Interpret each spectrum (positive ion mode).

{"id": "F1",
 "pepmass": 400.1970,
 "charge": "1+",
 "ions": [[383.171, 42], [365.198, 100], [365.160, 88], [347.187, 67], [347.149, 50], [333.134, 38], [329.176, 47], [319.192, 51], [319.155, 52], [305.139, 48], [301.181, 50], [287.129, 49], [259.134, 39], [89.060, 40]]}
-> C19H30NO8+; most likely C19H26O8 as [M+NH4]+. No structure assigned. Estimated probability 0.96. Retention 6.0 min.
Peaks:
- m/z 89.060 C4H9O2+
- m/z 287.129 C17H19O4+
- m/z 305.139 C17H21O5+ (loss of C2H9NO3)
- m/z 319.155 C18H23O5+ (loss of CH7NO3)
- m/z 347.149 C19H23O6+ (loss of 2 H2O + NH3)
- m/z 365.160 C19H25O7+ (loss of H2O + NH3)
- m/z 383.171 C19H27O8+ (loss of NH3)

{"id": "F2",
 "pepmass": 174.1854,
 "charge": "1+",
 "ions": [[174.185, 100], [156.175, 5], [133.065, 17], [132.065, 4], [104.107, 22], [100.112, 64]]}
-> C10H24NO+; most likely C10H23NO as [M+H]+. No structure assigned. Estimated probability 0.71. Retention 6.0 min.
Peaks:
- m/z 100.112 C6H14N+ (loss of C4H10O)
- m/z 104.107 C5H14NO+ (loss of C5H10)
- m/z 156.175 C10H22N+ (loss of H2O)
- m/z 174.185 C10H24NO+ (precursor)
Chance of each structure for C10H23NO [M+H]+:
- N,N-bis(3-methylbutyl)hydroxylamine, CC(C)CCN(O)CCC(C)C (9%)
- N,N-dipentylhydroxylamine, CCCCCN(O)CCCCC (4%)
- other (87%)

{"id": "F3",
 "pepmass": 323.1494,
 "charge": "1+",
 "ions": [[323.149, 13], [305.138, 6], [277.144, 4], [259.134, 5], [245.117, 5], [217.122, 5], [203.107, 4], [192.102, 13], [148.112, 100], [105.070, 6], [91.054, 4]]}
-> C17H23O6+; most likely C17H22O6 as [M+H]+. No structure assigned. Much of the strong signal is not assigned to this ion. Retention 6.1 min.

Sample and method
Source given for the study: environmental samples
Instrument: Q Exactive
Preparation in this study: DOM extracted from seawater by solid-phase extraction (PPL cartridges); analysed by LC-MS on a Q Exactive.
Method: Q Exactive LC-MS
Material: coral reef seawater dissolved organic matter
Setting: coral reef
Extract: solid-phase extraction (PPL)
Title: DOM - Curacao Coral Reef
MassIVE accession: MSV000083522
